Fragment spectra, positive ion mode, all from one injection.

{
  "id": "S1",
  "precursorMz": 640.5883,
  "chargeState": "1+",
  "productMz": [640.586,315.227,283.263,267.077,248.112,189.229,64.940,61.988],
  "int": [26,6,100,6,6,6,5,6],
  "label": ["C39H78NO5+ (precursor)","","C18H35O2+","","","","",""]
}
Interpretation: Ion formula probably C39H78NO5+. Estimated probability 0.69.

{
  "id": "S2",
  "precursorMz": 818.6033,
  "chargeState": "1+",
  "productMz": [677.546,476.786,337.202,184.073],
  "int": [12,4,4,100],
  "label": ["","","","C5H15NO4P+"]
}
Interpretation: Ion formula probably C43H85N3O9P+. Estimated probability 0.53.
Chance of each structure for C43H81N2O9P [M+NH4]+: 12% SM(d18:1/PGF2alpha), CCCCCCCCCCCCCC=CC(O)C(COP(=O)([O-])OCC[N+](C)(C)C)NC(=O)CCCC=CCC1C(O)CC(O)C1C=CC(O)CCCCC; 88% other

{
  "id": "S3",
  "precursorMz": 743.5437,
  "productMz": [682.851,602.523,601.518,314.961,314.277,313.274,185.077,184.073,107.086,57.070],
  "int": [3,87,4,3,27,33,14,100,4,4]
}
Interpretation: Ion formula probably C41H77NO8P+. Class: Glycerophospholipids. What was isolated is the M+1 isotope of that ion. Estimated probability 0.87.

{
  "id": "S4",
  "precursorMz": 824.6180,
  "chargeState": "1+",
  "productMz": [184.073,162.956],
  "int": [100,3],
  "label": ["C5H15NO4P+",""]
}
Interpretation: Ion formula probably C47H87NO8P+. Estimated probability 0.85.

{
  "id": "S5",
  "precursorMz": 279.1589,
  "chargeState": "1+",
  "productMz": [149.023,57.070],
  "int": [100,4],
  "label": ["C8H5O3+ (loss of C8H18O)","C4H9+"]
}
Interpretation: [M+H]+ of C16H22O4; a weak lead is Dibutyl phthalate, CCCCOC(=O)c1ccccc1C(=O)OCCCC or something close to it. Estimated probability 0.52.
Chance of each structure for C16H22O4 [M+H]+: 41% Dibutyl phthalate, CCCCOC(=O)c1ccccc1C(=O)OCCCC; 12% Octyl hydrogen phthalate, CCCCCCCCOC(=O)c1ccccc1C(=O)O; 8% Butyl isobutyl phthalate, CCCCOC(=O)c1ccccc1C(=O)OCC(C)C; 6% Diisobutyl phthalate, CC(C)COC(=O)c1ccccc1C(=O)OCC(C)C; 3% 1-O-butyl 2-O-tert-butyl benzene-1,2-dicarboxylate, CCCCOC(=O)c1ccccc1C(=O)OC(C)(C)C; 30% other

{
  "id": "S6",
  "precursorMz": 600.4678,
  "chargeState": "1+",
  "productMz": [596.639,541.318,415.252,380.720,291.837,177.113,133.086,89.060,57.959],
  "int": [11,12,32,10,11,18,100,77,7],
  "label": ["","","","","","C8H17O4+","C6H13O3+","C4H9O2+",""]
}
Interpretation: [M+NH4]+ of C30H62O10; probably Polidocanol, CCCCCCCCCCCCOCCOCCOCCOCCOCCOCCOCCOCCOCCO or a near isomer. Estimated probability 0.83.
Chance of each structure for C30H62O10 [M+NH4]+: 83% Polidocanol, CCCCCCCCCCCCOCCOCCOCCOCCOCCOCCOCCOCCOCCO; 17% other

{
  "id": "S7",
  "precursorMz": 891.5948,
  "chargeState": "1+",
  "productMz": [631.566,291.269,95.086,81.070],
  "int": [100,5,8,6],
  "label": ["C41H75O4+","C20H35O+","C7H11+","C6H9+"]
}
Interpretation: Tentatively the lipid PI 38:2 (C47H87O13P, [M+H]+). Estimated probability 0.61.

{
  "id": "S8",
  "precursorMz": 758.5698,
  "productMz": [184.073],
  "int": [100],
  "label": ["C5H15NO4P+"]
}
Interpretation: C42H81NO8P+; most likely C42H80NO8P as [M+H]+. No structure assigned. Estimated probability 0.89.

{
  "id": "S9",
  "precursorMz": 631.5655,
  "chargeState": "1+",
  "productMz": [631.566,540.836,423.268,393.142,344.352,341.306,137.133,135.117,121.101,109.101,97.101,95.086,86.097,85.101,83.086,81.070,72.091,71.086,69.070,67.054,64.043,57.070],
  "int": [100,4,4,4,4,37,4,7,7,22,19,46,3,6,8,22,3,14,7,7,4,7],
  "label": ["C41H75O4+ (precursor)","","","","","C21H41O3+","C10H17+","C10H15+","C9H13+","C8H13+","C7H13+","C7H11+","","C6H13+","C6H11+","C6H9+","","C5H11+","C5H9+","C5H7+","","C4H9+"]
}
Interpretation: Ion formula probably C41H75O4+.

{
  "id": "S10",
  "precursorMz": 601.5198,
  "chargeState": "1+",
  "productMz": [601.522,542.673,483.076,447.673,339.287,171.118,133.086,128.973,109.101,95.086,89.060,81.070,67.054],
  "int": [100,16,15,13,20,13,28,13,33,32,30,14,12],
  "label": ["C39H69O4+ (precursor)","","","","","","","","C8H13+","C7H11+","","C6H9+","C5H7+"]
}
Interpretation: Ion formula probably C39H69O4+.

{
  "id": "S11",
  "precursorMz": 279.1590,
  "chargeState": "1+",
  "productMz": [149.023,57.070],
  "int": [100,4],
  "label": ["C8H5O3+ (loss of C8H18O)",""]
}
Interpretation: [M+H]+ of C16H22O4; a weak lead is Dibutyl phthalate, CCCCOC(=O)c1ccccc1C(=O)OCCCC or something close to it. Estimated probability 0.52.
Chance of each structure for C16H22O4 [M+H]+: 39% Dibutyl phthalate, CCCCOC(=O)c1ccccc1C(=O)OCCCC; 10% Octyl hydrogen phthalate, CCCCCCCCOC(=O)c1ccccc1C(=O)O; 7% Butyl isobutyl phthalate, CCCCOC(=O)c1ccccc1C(=O)OCC(C)C; 6% Diisobutyl phthalate, CC(C)COC(=O)c1ccccc1C(=O)OCC(C)C; 38% other

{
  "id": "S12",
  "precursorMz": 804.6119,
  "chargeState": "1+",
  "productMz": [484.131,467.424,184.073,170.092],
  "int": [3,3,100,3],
  "label": ["","","C5H15NO4P+",""]
}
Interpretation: Tentatively the lipid PC 36:1;O (C44H86NO9P, [M+H]+). Estimated probability 0.51.

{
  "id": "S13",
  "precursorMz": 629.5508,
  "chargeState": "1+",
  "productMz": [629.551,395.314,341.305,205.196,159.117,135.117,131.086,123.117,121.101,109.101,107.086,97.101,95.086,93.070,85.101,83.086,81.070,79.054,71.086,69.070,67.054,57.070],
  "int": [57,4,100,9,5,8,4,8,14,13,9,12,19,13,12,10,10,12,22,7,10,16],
  "label": ["C41H73O4+ (precursor)","","C21H41O3+","C15H25+","C12H15+","C10H15+","","C9H15+","C9H13+","C8H13+","C8H11+","C7H13+","C7H11+","C7H9+","C6H13+","C6H11+","C6H9+","C6H7+","C5H11+","C5H9+","C5H7+","C4H9+"]
}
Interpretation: Ion formula probably C41H73O4+. Estimated probability 0.74.

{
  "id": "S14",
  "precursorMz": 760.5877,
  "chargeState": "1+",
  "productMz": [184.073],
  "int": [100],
  "label": ["C5H15NO4P+"]
}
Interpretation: C42H83NO8P+; most likely C42H82NO8P as [M+H]+. No structure assigned. Estimated probability 0.88.

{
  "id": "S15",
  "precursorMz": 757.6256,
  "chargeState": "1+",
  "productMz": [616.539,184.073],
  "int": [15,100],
  "label": ["","C5H15NO4P+"]
}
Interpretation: C43H86N2O6P+; most likely C43H85N2O6P as [M+H]+. No structure assigned. Estimated probability 0.89.

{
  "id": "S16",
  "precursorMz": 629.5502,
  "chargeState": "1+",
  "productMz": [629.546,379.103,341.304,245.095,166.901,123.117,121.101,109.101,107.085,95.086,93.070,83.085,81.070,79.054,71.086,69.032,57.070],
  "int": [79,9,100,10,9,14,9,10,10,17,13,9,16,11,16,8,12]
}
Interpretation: Candidate ion formulas, none certain: C41H73O4+ (80% of fragment height). If right, neutral C41H72O4, [M+H]+. If C41H73O4+: peaks explained: 341.304 C21H41O3+, 123.117 C9H15+, 121.101 C9H13+, 109.101 C8H13+, 107.085 C8H11+, 95.086 C7H11+, 93.070 C7H9+, 83.085 C6H11+, 81.070 C6H9+, 79.054 C6H7+, 71.086 C5H11+, 57.070 C4H9+.

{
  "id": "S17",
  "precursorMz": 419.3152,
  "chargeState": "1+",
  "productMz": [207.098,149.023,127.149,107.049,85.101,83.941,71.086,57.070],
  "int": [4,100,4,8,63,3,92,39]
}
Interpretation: Candidate ion formulas, none certain: C26H43O4+ (86% of fragment height). If C26H43O4+: fragments: 149.023 C8H5O3+, 107.049 C7H7O+, 85.101 C6H13+, 71.086 C5H11+, 57.070 C4H9+. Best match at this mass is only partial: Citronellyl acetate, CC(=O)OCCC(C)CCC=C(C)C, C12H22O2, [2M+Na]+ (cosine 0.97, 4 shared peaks).

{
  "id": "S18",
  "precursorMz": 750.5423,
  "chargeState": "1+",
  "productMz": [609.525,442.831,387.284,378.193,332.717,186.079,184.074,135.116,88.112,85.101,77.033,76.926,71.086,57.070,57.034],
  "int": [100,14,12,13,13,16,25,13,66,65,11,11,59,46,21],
  "label": ["C41H69O3+ (loss of C2H8NO4P)","","","","","","C5H15NO4P+","C10H15+","C5H14N+","C6H13+","","","C5H11+","C4H9+","C3H5O+"]
}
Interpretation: Ion formula probably C43H77NO7P+. Class: Glycerophospholipids. This scan alone may not settle the call. Estimated probability 0.86.

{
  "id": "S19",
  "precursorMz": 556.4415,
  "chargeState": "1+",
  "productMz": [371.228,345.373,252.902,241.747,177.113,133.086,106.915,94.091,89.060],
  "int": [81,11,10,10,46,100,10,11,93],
  "label": ["C16H35O9+ (loss of C12H27N)","","","","C8H17O4+","C6H13O3+","","","C4H9O2+"]
}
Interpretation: [M+NH4]+ of C28H58O9; probably Octaethylene glycol monododecyl ether, CCCCCCCCCCCCOCCOCCOCCOCCOCCOCCOCCOCCO or a near isomer. Estimated probability 0.74.
Chance of each structure for C28H58O9 [M+NH4]+: 74% Octaethylene glycol monododecyl ether, CCCCCCCCCCCCOCCOCCOCCOCCOCCOCCOCCOCCO; 26% other

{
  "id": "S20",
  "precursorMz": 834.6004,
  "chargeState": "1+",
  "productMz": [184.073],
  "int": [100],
  "label": ["C5H15NO4P+"]
}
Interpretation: Likely the lipid PC 40:6 (C48H84NO8P, [M+H]+). Estimated probability 0.84.

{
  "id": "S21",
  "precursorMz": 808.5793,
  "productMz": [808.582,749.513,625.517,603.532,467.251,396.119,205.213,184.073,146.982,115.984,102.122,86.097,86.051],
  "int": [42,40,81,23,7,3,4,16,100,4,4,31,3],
  "label": ["C44H84NNaO8P+ (precursor)","C41H75NaO8P+ (loss of C3H9N)","","C37H72NaO4+","","","","","C2H5NaO4P+","","","C5H12N+",""]
}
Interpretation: C44H84NNaO8P+; most likely C44H84NO8P as [M+Na]+. No structure assigned. Class: Glycerophospholipids. Estimated probability 0.72.

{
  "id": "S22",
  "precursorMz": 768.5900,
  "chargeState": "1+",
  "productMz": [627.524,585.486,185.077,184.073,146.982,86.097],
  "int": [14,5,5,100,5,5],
  "label": ["","C38H65O4+ (loss of C6H18NO3P)","","C5H15NO4P+","","C5H12N+"]
}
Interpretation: Ion formula probably C44H83NO7P+. Estimated probability 0.89.

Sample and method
Organism or sample type: Homo sapiens
Mass spectrometer: Thermo Q Exactive Orbitrap
Preparation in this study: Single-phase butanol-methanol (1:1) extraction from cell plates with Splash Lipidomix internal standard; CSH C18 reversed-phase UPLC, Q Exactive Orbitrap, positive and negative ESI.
Sample: strain: LNCaP AI; method: positive polarity, reversed-phase C18; material: LNCaP AI cells; extract: butanol-methanol (1:1); chromatography: Reversed phase; Acquity CSH C18 (100 x 2.1mm, 1.7um)
Dataset: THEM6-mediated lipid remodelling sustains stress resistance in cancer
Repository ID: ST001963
